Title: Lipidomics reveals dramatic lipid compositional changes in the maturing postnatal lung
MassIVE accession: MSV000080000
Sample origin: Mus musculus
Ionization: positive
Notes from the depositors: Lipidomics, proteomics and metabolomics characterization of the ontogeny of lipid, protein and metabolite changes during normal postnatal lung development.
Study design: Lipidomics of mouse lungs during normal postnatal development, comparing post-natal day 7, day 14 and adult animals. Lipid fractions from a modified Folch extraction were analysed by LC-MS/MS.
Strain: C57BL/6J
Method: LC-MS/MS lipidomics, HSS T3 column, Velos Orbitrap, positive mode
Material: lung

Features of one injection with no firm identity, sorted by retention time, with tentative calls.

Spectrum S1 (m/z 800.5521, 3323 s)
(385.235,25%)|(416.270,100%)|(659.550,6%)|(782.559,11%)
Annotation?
Tentative composition C47H79NO7P+.
Annotated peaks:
  659.550 = C42H76O3P+ (C5H3NO4 lost)

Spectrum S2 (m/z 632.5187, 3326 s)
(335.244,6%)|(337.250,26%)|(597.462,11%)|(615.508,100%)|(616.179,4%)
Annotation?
The ion is C39H70NO5+. This scan alone may not settle the call. Some main peaks are unassigned, so the spectrum may be mixed.

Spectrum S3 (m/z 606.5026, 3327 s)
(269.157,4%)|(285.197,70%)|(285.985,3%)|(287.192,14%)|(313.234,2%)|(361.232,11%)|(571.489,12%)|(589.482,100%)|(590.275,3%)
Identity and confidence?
Tentative composition C37H68NO5+. Some main peaks are unassigned, so the spectrum may be mixed.
